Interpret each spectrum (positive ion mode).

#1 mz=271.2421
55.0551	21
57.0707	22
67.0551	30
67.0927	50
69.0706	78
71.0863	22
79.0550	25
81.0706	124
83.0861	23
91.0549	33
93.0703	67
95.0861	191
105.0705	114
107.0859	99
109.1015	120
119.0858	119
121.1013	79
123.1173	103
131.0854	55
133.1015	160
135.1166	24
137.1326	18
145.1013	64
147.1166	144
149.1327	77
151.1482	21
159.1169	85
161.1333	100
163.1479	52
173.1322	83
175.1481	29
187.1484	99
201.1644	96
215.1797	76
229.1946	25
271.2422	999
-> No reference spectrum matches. Formula: undetermined. Low-mass fragments fit 161.1333 C12H17+, 159.1169 C12H15+, 151.1482 C11H19+, 149.1327 C11H17+, 145.1013 C11H13+, 137.1326 C10H17+, 133.1015 C10H13+, 123.1173 C9H15+, 121.1013 C9H13+, 119.0858 C9H11+, 109.1015 C8H13+, 107.0859 C8H11+, 105.0705 C8H9+, 95.0861 C7H11+, 93.0703 C7H9+, 91.0549 C7H7+, 83.0861 C6H11+, 81.0706 C6H9+. Often a marker: 91.0549 (benzyl or tropylium); isomers are possible. Observed at 5.5 min.

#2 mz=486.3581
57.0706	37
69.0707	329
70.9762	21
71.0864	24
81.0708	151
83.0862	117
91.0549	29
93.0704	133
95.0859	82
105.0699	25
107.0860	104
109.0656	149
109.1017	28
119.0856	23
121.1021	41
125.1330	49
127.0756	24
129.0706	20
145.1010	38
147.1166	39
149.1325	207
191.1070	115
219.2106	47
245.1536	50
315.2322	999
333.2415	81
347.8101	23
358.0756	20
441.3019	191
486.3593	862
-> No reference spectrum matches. Formula: undetermined. Low-mass fragments fit 149.1325 C11H17+, 107.0860 C8H11+, 95.0859 C7H11+, 93.0704 C7H9+, 83.0862 C6H11+. Observed at 5.9 min.

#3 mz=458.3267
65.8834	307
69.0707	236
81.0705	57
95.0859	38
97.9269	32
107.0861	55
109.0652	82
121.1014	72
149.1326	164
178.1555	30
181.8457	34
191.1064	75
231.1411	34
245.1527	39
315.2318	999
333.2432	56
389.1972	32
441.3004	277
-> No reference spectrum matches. Formula: undetermined. Low-mass fragments fit 149.1326 C11H17+, 121.1014 C9H13+, 109.0652 C7H9O+, 107.0861 C8H11+, 81.0705 C6H9+. Observed at 5.9 min.

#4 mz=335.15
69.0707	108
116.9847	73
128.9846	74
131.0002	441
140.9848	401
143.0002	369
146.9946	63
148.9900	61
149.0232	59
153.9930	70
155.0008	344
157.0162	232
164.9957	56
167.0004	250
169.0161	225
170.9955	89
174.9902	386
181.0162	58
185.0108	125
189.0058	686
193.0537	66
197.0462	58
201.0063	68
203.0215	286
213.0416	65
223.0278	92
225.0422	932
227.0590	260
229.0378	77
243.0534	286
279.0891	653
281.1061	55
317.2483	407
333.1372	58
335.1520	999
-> Probably not a sample metabolite as such: nickel adduct ion, NiC18H29O2+. Observed at 5.3 min.

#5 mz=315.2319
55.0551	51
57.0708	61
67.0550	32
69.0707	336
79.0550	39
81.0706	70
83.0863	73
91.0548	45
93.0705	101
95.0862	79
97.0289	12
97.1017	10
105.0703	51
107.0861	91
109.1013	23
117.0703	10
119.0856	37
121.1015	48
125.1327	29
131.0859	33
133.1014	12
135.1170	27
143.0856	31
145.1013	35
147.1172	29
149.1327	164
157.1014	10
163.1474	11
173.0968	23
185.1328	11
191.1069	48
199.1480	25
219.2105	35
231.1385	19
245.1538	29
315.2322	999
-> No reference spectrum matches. Formula: undetermined. Low-mass fragments fit 149.1327 C11H17+, 147.1172 C11H15+, 145.1013 C11H13+, 143.0856 C11H11+, 135.1170 C10H15+, 131.0859 C10H11+, 125.1327 C9H17+, 121.1015 C9H13+, 119.0856 C9H11+, 109.1013 C8H13+, 107.0861 C8H11+, 105.0703 C8H9+, 95.0862 C7H11+, 93.0705 C7H9+, 91.0548 C7H7+, 81.0706 C6H9+. Observed at 5.9 min.

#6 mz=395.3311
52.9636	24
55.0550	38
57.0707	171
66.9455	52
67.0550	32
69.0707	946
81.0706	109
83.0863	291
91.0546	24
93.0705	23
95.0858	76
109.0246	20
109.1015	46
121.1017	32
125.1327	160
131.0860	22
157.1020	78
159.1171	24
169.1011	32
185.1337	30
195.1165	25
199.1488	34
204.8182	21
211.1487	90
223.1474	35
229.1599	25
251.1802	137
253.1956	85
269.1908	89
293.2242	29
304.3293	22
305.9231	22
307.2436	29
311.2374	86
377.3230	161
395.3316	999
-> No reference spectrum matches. Formula: undetermined. Low-mass fragments fit 157.1020 C12H13+, 125.1327 C9H17+, 95.0858 C7H11+, 83.0863 C6H11+. Observed at 5.6 min.

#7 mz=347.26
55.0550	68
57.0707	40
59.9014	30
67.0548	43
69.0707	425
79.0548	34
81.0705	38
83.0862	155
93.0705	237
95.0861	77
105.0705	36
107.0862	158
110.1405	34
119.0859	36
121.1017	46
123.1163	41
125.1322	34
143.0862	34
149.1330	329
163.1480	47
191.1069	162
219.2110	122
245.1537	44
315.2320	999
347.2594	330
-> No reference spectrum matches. Formula: undetermined. Low-mass fragments fit 149.1330 C11H17+, 107.0862 C8H11+, 95.0861 C7H11+, 93.0705 C7H9+, 83.0862 C6H11+. Observed at 5.9 min.

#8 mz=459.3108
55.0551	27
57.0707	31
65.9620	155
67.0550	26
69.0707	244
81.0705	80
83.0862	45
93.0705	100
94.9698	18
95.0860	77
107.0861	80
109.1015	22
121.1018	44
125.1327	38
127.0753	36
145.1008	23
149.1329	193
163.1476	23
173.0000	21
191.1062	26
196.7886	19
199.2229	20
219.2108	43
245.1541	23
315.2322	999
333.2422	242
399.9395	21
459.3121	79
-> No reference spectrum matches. Formula: undetermined. Low-mass fragments fit 149.1329 C11H17+, 107.0861 C8H11+, 95.0860 C7H11+, 93.0705 C7H9+, 81.0705 C6H9+. Observed at 5.6 min.

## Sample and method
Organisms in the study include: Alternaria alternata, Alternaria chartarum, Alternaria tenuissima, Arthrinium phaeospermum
Instrument: Q Exactive Plus
Study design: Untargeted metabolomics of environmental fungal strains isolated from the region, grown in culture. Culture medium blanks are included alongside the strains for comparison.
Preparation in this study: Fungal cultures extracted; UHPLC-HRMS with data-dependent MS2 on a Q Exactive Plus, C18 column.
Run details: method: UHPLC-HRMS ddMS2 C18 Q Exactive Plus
Study: environmental fungi dataset 01
Accession: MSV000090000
